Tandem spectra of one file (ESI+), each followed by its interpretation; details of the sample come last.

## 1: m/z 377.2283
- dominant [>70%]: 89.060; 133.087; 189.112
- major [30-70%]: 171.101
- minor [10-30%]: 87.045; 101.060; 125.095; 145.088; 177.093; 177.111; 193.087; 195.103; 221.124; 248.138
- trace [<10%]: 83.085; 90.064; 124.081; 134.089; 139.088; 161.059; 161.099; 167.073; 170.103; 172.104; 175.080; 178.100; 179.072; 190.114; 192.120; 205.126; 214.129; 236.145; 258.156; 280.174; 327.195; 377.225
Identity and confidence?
By mass alone: 170.103 C6H12N5O+, 101.060 C5H9O2+, 89.060 C4H9O2+, 83.085 C6H11+. Commonly read as 89.060 (polyethylene glycol unit), though other structures fit. Observed at 2.9 min.

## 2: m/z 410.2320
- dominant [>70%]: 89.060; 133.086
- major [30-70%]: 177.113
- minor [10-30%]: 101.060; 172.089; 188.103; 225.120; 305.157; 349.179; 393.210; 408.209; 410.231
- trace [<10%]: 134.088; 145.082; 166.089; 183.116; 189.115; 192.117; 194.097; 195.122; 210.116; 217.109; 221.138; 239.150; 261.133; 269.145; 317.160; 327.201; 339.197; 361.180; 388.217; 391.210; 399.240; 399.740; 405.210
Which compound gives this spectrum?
By mass alone: 133.086 C6H13O3+, 101.060 C5H9O2+, 89.060 C4H9O2+. Commonly read as 133.086 (polyethylene glycol unit), 89.060 (polyethylene glycol unit), though other structures fit. Observed at 3.0 min.

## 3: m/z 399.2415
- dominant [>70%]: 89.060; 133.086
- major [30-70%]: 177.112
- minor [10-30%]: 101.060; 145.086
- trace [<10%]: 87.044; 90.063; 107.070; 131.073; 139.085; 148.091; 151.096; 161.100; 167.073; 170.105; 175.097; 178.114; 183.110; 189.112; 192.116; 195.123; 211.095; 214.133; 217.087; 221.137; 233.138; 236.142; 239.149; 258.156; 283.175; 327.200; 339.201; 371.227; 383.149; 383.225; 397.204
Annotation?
By mass alone: 145.086 C7H13O3+, 133.086 C6H13O3+, 107.070 C4H11O3+, 89.060 C4H9O2+, 87.044 C4H7O2+. Commonly read as 133.086 (polyethylene glycol unit), 89.060 (polyethylene glycol unit), though other structures fit. Observed at 2.9 min.

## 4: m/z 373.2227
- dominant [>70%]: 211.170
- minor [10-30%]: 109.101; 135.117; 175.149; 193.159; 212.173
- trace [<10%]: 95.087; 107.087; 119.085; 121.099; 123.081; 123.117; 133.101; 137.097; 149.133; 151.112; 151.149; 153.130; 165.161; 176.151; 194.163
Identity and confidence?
[M+H]+ of C19H32O7; a weak lead is CC1=C(CCC(C)OC2OC(CO)C(O)C(O)C2O)C(C)(C)CC(=O)C1 or something close to it. Likely class: Fatty Acyls. Confidence 0.56. Observed at 3.0 min.
Ranked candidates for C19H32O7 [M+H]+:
- CC1=C(CCC(C)OC2OC(CO)C(O)C(O)C2O)C(C)(C)CC(=O)C1, p=56%
- not listed, p=44%
Assigned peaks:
- m/z 211.170 C13H23O2+ (C6H10O5 lost)
- m/z 193.159 C13H21O+ (C6H12O6 lost)
- m/z 175.149 C13H19+ (C6H14O7 lost)
- m/z 151.112 C10H15O+
- m/z 135.117 C10H15+
- m/z 133.101 C10H13+
- m/z 123.081 C8H11O+
- m/z 119.085 C9H11+
- m/z 109.101 C8H13+

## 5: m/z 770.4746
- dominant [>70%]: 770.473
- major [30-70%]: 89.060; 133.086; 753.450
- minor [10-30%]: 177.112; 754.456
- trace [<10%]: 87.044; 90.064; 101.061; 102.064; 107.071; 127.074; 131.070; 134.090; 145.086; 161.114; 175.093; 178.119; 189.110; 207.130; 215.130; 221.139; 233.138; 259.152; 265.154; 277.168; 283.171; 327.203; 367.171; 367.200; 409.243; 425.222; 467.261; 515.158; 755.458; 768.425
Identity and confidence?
Ion formula probably C33H72NO18+. Confidence 0.58. Observed at 2.9 min.
Assigned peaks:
- m/z 770.473 C33H72NO18+ (precursor)
- m/z 233.138 C11H21O5+
- m/z 221.139 C10H21O5+
- m/z 177.112 C8H17O4+
- m/z 145.086 C7H13O3+
- m/z 133.086 C6H13O3+
- m/z 89.060 C4H9O2+
- m/z 87.044 C4H7O2+

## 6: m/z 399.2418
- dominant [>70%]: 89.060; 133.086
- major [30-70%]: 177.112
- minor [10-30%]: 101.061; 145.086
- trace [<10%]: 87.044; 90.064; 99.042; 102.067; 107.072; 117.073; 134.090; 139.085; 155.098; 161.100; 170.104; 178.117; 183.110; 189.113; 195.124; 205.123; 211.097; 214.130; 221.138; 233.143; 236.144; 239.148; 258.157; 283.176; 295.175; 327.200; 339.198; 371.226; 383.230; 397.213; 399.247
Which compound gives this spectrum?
By mass alone: 145.086 C7H13O3+, 133.086 C6H13O3+, 89.060 C4H9O2+, 87.044 C4H7O2+. Commonly read as 133.086 (polyethylene glycol unit), 89.060 (polyethylene glycol unit), though other structures fit. Observed at 3.0 min.

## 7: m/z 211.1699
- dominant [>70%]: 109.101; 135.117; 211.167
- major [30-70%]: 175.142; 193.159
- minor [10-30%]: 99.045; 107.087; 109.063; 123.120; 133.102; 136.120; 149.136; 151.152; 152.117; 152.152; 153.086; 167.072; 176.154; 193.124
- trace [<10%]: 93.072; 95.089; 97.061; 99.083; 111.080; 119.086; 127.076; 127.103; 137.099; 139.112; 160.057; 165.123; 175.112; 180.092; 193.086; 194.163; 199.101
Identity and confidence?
Mass differences fit H2O to 193.159. By mass alone: 139.112 C9H15O+, 111.080 C7H11O+, 109.101 C8H13+. Observed at 3.0 min.

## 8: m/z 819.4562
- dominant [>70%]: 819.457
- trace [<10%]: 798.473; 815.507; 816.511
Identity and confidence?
Ion formula probably C35H72NaO19+. This ion alone may not settle the call. Observed at 2.9 min.
